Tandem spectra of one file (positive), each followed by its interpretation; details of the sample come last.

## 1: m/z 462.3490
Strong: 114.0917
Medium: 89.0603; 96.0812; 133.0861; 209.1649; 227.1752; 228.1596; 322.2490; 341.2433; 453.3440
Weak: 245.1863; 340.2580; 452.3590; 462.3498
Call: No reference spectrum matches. No confident formula. By mass alone: 133.0861 C6H13O3+, 114.0917 C6H12NO+, 96.0812 C6H10N+, 89.0603 C4H9O2+. tR 308 s.

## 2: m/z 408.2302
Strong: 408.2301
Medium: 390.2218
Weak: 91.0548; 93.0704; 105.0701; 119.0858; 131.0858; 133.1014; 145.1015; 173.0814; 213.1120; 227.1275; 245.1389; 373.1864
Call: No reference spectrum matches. Formula candidates: C22H35NO4P+ (score 0.36, explains 78%). Neutral losses: H2O to 390.2218. By mass alone: 173.0814 C8H13O4+, 145.1015 C11H13+, 133.1014 C10H13+, 131.0858 C10H11+, 119.0858 C9H11+, 105.0701 C8H9+, 93.0704 C7H9+, 91.0548 C7H7+. tR 383 s.

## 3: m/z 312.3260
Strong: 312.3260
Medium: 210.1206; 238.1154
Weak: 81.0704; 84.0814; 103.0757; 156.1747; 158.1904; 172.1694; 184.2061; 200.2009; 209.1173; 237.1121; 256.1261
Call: Best ion formula, uncertain: C20H42NO+. tR 540 s.

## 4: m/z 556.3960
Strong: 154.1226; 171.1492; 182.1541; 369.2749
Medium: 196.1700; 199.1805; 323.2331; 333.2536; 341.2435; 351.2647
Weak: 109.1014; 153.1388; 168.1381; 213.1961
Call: C29H54N3O7+; most likely C29H53N3O7 as [M+H]+. No structure assigned. Estimated probability 0.80. tR 441 s.
Annotated peaks: 109.1014 C8H13+; 153.1388 C9H17N2+; 154.1226 C9H16NO+; 168.1381 C10H18NO+; 171.1492 C9H19N2O+; 182.1541 C11H20NO+; 196.1700 C12H22NO+; 199.1805 C11H23N2O+; 213.1961 C12H25N2O+; 323.2331 C18H31N2O3+; 333.2536 C20H33N2O2+; 341.2435 C18H33N2O4+; 351.2647 C20H35N2O3+; 369.2749 C20H37N2O4+

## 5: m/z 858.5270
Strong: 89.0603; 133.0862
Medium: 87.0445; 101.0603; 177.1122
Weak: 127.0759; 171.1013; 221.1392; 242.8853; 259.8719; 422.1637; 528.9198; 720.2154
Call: Best ion formula, uncertain: C37H80NO20+. Estimated probability 0.69. tR 304 s.
Annotated peaks: 87.0445 C4H7O2+; 89.0603 C4H9O2+; 101.0603 C5H9O2+; 127.0759 C7H11O2+; 133.0862 C6H13O3+; 171.1013 C9H15O3+; 177.1122 C8H17O4+; 221.1392 C10H21O5+

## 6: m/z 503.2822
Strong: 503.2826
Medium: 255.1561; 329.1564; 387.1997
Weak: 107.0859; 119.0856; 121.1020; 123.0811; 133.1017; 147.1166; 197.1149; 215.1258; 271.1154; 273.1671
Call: Best ion formula, uncertain: C23H44NaO10+. tR 533 s.

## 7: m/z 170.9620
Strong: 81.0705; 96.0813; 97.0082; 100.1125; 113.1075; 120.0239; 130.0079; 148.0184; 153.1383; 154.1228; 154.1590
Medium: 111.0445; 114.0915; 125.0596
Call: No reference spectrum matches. No confident formula. tR 43 s.

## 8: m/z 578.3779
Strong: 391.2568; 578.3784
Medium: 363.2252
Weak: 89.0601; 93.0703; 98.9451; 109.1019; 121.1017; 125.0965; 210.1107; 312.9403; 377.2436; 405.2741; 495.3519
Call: C29H53N3NaO7+; most likely C29H53N3O7 as [M+Na]+. No structure assigned. Estimated probability 0.83. tR 442 s.
Annotated peaks: 210.1107 C9H17NNaO3+; 363.2252 C18H32N2NaO4+; 391.2568 C20H36N2NaO4+; 405.2741 C21H38N2NaO4+; 578.3784 C29H53N3NaO7+ precursor

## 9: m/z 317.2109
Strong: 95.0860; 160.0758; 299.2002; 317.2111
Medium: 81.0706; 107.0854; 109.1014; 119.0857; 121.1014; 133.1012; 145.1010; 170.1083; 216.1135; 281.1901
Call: Composition C20H29O3+; not identified further. Estimated probability 1.00. tR 582 s.
Annotated peaks: 81.0706 C6H9+; 95.0860 C7H11+; 107.0854 C8H11+; 109.1014 C8H13+; 119.0857 C9H11+; 121.1014 C9H13+; 133.1012 C10H13+; 145.1010 C11H13+; 281.1901 C20H25O+ (loss of 2 H2O); 317.2111 C20H29O3+ precursor

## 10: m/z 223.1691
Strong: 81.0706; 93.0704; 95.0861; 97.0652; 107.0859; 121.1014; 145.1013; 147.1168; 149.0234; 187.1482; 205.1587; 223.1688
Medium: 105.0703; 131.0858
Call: Composition C14H23O2+; not identified further. Estimated probability 1.00. tR 540 s.
Annotated peaks: 81.0706 C6H9+; 93.0704 C7H9+; 95.0861 C7H11+; 97.0652 C6H9O+; 105.0703 C8H9+; 107.0859 C8H11+; 121.1014 C9H13+; 145.1013 C11H13+ (loss of C3H10O2); 147.1168 C11H15+ (loss of C3H8O2); 187.1482 C14H19+ (loss of 2 H2O); 205.1587 C14H21O+ (loss of H2O); 223.1688 C14H23O2+ precursor

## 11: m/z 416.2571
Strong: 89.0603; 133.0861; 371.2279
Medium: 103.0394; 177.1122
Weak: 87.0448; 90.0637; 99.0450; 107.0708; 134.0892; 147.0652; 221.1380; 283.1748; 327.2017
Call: [M+H]+ of C18H38O10, probably Nonaethylene glycol, OCCOCCOCCOCCOCCOCCOCCOCCOCCO. The selected precursor is its M+1 isotope peak. Estimated probability 0.76. tR 230 s.

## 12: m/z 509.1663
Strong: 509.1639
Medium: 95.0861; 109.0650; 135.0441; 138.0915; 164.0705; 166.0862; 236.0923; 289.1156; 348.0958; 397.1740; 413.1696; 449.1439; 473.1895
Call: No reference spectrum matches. No confident formula. By mass alone: 138.0915 C8H12NO+, 109.0650 C7H9O+, 95.0861 C7H11+. tR 397 s.

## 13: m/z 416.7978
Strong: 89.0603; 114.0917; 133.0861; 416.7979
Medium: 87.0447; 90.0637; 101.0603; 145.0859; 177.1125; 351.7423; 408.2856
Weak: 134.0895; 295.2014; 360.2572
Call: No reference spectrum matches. No confident formula. By mass alone: 133.0861 C6H13O3+, 114.0917 C6H12NO+, 101.0603 C5H9O2+, 89.0603 C4H9O2+, 87.0447 C4H7O2+. tR 298 s.

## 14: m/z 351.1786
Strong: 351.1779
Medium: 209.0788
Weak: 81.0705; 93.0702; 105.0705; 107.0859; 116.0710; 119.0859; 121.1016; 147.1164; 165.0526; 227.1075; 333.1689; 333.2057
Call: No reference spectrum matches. No confident formula. Neutral losses: H2O to 333.1689. By mass alone: 121.1016 C9H13+, 119.0859 C9H11+, 116.0710 C5H10NO2+, 107.0859 C8H11+, 105.0705 C8H9+, 93.0702 C7H9+, 81.0705 C6H9+. tR 349 s.

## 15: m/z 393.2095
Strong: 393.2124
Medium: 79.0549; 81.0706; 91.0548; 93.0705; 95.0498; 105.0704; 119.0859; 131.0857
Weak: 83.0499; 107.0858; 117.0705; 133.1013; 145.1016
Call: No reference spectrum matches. Formula candidates: C22H33O4S+ (score 0.52, explains 100%); C16H34NaO9+ (score 0.35, explains 100%). The first would be C22H32O4S as [M+H]+. Under C22H33O4S+: peaks explained: 145.1016 C11H13+, 133.1013 C10H13+, 131.0857 C10H11+, 119.0859 C9H11+, 117.0705 C9H9+, 107.0858 C8H11+, 105.0704 C8H9+, 95.0498 C6H7O+, 93.0705 C7H9+, 91.0548 C7H7+, 83.0499 C5H7O+, 81.0706 C6H9+, 79.0549 C6H7+. tR 403 s.

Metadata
Source given for the study: environmental samples
MS platform: Q Exactive
Preparation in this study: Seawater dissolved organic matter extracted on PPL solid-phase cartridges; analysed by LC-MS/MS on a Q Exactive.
Extract: PPL solid phase extraction
Setting: coastal survey (MBHUI)
Material: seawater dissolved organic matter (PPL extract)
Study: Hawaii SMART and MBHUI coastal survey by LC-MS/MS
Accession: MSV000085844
